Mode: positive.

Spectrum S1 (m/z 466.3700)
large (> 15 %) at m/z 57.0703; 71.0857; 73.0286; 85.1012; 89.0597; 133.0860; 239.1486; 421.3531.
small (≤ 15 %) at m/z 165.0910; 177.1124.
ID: Ion formula probably C24H52NO7+. A better scan would help confirm this. Retention time: 5.7 min.
Fragment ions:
- 57.0703: C4H9+
- 71.0857: C5H11+
- 73.0286: C3H5O2+
- 85.1012: C6H13+
- 165.0910: C10H13O2+
- 239.1486: C10H23O6+
- 421.3531: C23H49O6+ (loss of CH3NO)

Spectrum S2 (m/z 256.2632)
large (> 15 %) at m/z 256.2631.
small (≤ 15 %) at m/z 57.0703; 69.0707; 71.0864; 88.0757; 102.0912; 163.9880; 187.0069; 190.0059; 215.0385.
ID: Tentatively Palmitamide, CCCCCCCCCCCCCCCC(N)=O or a related isomer (C16H33NO, [M+H]+). Retention time: 5.7 min.
Possible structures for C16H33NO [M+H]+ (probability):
- Palmitamide, CCCCCCCCCCCCCCCC(N)=O: 26%
- other: 74%
Fragment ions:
- 57.0703: C4H9+
- 69.0707: C5H9+
- 71.0864: C5H11+
- 88.0757: C4H10NO+
- 102.0912: C5H12NO+
- 256.2631: C16H34NO+ precursor

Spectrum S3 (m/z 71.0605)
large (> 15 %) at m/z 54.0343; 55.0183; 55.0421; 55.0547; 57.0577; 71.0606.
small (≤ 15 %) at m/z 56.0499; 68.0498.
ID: Ion C3H7N2+, likely [M+H]+ of C3H6N2; structure open. Retention time: 6.0 min.

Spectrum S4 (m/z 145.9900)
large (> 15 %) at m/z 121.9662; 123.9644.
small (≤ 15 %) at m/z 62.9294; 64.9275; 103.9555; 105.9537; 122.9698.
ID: Likely inorganic or metal-containing ion. Retention time: 5.7 min.

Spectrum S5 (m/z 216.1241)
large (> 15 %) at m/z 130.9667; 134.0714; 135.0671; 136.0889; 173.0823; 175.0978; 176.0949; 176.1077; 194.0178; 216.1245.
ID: Ion formula probably C11H14N5+. This spectrum alone may not be enough to confirm it. Retention time: 7.6 min.

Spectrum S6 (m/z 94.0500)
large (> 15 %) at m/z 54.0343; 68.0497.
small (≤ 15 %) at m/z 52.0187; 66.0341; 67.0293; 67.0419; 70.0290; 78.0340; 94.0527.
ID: Formula: undetermined. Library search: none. Retention time: 7.1 min.

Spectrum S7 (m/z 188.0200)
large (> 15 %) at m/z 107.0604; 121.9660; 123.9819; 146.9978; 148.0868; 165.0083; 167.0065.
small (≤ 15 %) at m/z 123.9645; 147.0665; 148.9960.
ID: Likely calcium adduct ion: CaC3H11NO4Na+. Retention time: 6.9 min.

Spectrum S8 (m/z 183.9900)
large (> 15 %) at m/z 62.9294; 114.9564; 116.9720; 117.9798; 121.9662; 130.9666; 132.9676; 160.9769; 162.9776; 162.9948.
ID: Likely inorganic or metal-containing ion. Retention time: 7.7 min.

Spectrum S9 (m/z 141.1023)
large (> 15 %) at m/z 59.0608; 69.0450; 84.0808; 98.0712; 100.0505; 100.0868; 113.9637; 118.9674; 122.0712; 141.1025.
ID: Ion C7H13N2O+, likely [M+H]+ of C7H12N2O; structure open. Retention time: 7.7 min.
Fragment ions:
- 59.0608: C2H7N2+ (loss of C5H6O)
- 69.0450: C3H5N2+ (loss of C4H8O)
- 84.0808: C5H10N+ (loss of C2H3NO)
- 141.1025: C7H13N2O+ precursor

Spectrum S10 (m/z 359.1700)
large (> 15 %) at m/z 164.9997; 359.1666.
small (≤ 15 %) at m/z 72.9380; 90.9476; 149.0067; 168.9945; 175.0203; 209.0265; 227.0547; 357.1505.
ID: Likely iron adduct ion: FeC17H35O2S+. A better scan would help confirm this. Retention time: 5.7 min.

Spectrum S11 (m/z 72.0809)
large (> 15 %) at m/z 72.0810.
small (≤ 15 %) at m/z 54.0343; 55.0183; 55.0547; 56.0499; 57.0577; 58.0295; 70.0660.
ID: Ion C4H10N+, likely [M+H]+ of C4H9N; structure open. Retention time: 6.3 min.
Possible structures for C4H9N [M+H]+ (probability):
- Pyrrolidine, C1CCNC1: 26%
- 3-Buten-1-amine, C=CCCN: 8%
- cyclopropyl(methanidyl)azanium, [CH2-][NH2+]C1CC1: 3%
- other: 63%
Fragment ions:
- 55.0547: C4H7+ (loss of NH3)
- 56.0499: C3H6N+ (loss of CH4)
- 72.0810: C4H10N+ precursor

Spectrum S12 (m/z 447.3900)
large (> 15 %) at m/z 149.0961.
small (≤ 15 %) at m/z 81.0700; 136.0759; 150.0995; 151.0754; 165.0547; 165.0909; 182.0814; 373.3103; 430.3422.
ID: Ranked ion formulas (unconfirmed): C23H51N4O4+ 0.10. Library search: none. Retention time: 5.6 min.

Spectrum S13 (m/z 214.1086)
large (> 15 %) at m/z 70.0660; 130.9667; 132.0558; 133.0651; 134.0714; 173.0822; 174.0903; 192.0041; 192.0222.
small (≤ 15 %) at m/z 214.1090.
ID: Composition C11H12N5+; not identified further. A better scan would help confirm this. Retention time: 6.8 min.
Fragment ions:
- 70.0660: C4H8N+
- 132.0558: C7H6N3+ (loss of C4H6N2)
- 134.0714: C7H8N3+ (loss of C4H4N2)
- 173.0822: C9H9N4+ (loss of C2H3N)
- 174.0903: C9H10N4+•
- 214.1090: C11H12N5+ precursor

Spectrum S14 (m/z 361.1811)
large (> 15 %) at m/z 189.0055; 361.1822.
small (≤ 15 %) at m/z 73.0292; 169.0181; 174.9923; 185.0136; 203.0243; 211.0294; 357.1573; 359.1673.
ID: Likely iron adduct ion: FeC18H31N3O+. Retention time: 5.8 min.

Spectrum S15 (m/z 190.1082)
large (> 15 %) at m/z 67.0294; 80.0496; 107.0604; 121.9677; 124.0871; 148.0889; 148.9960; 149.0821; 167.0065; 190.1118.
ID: Ion formula probably C9H12N5+. Retention time: 6.2 min.
Fragment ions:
- 67.0294: C3H3N2+
- 80.0496: C5H6N+
- 107.0604: C6H7N2+ (loss of C3H5N3)
- 124.0871: C6H10N3+ (loss of C3H2N2)
- 149.0821: C7H9N4+ (loss of C2H3N)

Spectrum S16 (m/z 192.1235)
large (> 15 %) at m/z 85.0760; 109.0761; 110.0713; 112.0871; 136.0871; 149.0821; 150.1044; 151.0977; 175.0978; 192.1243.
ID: Ion formula probably C9H14N5+. Retention time: 6.9 min.
Fragment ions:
- 85.0760: C4H9N2+
- 109.0761: C6H9N2+ (loss of C3H5N3)
- 110.0713: C5H8N3+ (loss of C4H6N2)
- 112.0871: C5H10N3+ (loss of C4H4N2)
- 136.0871: C7H10N3+ (loss of C2H4N2)
- 149.0821: C7H9N4+ (loss of C2H5N)
- 151.0977: C7H11N4+ (loss of C2H3N)
- 175.0978: C9H11N4+ (loss of NH3)
- 192.1243: C9H14N5+ precursor

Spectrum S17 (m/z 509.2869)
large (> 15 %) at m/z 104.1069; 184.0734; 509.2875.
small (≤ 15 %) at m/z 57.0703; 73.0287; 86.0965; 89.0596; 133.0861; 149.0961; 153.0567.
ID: Low-mass fragments fit 104.1069 C5H14NO+, 89.0596 C4H9O2+, 86.0965 C5H12N+, 73.0287 C3H5O2+, 57.0703 C4H9+. Often a marker: 104.1069 (choline), 89.0596 (polyethylene glycol unit); isomers are possible. Formula: undetermined. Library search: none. Retention time: 5.7 min.

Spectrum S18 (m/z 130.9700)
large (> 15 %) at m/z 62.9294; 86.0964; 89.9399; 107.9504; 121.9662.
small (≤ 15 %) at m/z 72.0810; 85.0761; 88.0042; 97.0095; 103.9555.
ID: Formula: undetermined. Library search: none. Retention time: 7.7 min.

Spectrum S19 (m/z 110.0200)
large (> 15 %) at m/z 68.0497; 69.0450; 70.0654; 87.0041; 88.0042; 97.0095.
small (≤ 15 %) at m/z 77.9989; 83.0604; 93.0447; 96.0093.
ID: Formula: undetermined. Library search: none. Retention time: 6.0 min.

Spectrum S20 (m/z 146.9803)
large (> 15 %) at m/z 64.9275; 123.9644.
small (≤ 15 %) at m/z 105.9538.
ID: Likely magnesium adduct ion: MgC2H4N2O2Cl+. Retention time: 5.7 min.

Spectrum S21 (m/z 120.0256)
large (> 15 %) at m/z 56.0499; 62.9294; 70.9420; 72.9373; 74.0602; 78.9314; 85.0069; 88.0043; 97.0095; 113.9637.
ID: Likely inorganic or metal-containing ion. A better scan would help confirm this. Retention time: 7.8 min.

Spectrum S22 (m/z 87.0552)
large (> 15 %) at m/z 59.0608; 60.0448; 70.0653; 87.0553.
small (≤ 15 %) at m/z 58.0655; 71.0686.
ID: Ion C3H7N2O+, likely [M+H]+ of C3H6N2O; structure open. Retention time: 7.7 min.

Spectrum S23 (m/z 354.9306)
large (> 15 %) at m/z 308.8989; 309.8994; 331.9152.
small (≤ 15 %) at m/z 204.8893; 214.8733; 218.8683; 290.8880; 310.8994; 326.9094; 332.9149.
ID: Likely inorganic or metal-containing ion. Retention time: 7.8 min.

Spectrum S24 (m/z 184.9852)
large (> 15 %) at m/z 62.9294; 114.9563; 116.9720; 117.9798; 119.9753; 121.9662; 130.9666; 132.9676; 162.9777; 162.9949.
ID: Likely inorganic or metal-containing ion. Retention time: 7.5 min.

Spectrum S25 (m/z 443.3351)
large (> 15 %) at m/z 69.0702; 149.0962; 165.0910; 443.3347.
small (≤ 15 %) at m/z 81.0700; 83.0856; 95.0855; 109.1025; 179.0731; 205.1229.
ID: Ion C23H48NaO6+, likely [M+Na]+ of C23H48O6; structure open. Another ion of the same compound would help confirm this. Retention time: 5.6 min.
Fragment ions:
- 69.0702: C5H9+
- 81.0700: C6H9+
- 83.0856: C6H11+
- 95.0855: C7H11+
- 149.0962: C10H13O+
- 165.0910: C10H13O2+
- 443.3347: C23H48NaO6+ precursor

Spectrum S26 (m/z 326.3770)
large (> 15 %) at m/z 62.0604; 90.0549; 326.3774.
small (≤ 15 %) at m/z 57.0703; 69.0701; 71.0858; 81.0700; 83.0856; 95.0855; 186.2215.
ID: Ion formula probably C22H48N+. A better scan would help confirm this. Retention time: 5.6 min.

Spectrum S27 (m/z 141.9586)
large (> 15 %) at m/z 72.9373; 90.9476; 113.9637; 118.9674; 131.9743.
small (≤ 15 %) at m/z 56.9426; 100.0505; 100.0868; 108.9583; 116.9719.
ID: Likely inorganic or metal-containing ion. Retention time: 5.7 min.

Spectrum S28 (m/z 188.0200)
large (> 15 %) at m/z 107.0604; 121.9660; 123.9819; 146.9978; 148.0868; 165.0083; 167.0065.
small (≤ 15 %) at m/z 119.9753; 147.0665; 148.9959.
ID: Likely calcium adduct ion: CaC3H11NO4Na+. Retention time: 6.4 min.

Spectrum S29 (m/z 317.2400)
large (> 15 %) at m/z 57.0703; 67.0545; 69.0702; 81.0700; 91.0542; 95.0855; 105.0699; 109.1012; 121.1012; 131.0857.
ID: Low-mass fragments fit 109.1012 C8H13+, 105.0699 C8H9+, 95.0855 C7H11+, 91.0542 C7H7+, 81.0700 C6H9+, 69.0702 C5H9+, 67.0545 C5H7+, 57.0703 C4H9+. Often a marker: 91.0542 (benzyl or tropylium); isomers are possible. Formula: undetermined. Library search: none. Retention time: 5.6 min.

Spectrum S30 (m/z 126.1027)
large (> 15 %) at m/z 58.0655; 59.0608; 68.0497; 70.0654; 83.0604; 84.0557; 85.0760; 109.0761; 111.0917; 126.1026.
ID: Composition C6H12N3+; not identified further. Retention time: 7.6 min.
Fragment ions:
- 58.0655: C3H8N+ (loss of C3H4N2)
- 59.0608: C2H7N2+ (loss of C4H5N)
- 68.0497: C4H6N+ (loss of C2H6N2)
- 70.0654: C4H8N+ (loss of C2H4N2)
- 83.0604: C4H7N2+ (loss of C2H5N)
- 84.0557: C3H6N3+ (loss of C3H6)
- 85.0760: C4H9N2+ (loss of C2H3N)
- 109.0761: C6H9N2+ (loss of NH3)
- 126.1026: C6H12N3+ precursor

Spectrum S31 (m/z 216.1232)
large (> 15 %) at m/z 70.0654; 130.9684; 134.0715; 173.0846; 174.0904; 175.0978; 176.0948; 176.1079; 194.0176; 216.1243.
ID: Ion formula probably C11H14N5+. This spectrum alone may not be enough to confirm it. Retention time: 6.5 min.

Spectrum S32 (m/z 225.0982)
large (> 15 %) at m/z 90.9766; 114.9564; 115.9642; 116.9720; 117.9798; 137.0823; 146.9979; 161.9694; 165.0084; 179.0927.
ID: Ion formula probably C9H13N4O3+. This spectrum alone may not be enough to confirm it. Much of the strong signal is not assigned to this ion. Retention time: 6.5 min.

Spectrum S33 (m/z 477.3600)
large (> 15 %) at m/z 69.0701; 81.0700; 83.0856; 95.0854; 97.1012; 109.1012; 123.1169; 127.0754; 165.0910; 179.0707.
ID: Low-mass fragments fit 123.1169 C9H15+, 109.1012 C8H13+, 97.1012 C7H13+, 95.0854 C7H11+, 83.0856 C6H11+, 81.0700 C6H9+, 69.0701 C5H9+. Formula: undetermined. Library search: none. Retention time: 5.6 min.

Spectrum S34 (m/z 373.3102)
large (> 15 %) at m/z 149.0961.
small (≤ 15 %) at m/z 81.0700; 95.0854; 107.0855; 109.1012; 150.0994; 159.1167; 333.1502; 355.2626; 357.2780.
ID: Low-mass fragments fit 81.0700 C6H9+. Ranked ion formulas (unconfirmed): C25H41O2+ 0.22. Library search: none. Retention time: 5.6 min.

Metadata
Source: Mus musculus
MS platform: Q Exactive
Sample: method: RPLC positive mode Q Exactive; genotype: Ldlr knockout; material: feces; treatment: intermittent hypoxia and hypercapnia; health: obstructive sleep apnea model; medium: high-fat diet; time: age 13.5 weeks
Dataset: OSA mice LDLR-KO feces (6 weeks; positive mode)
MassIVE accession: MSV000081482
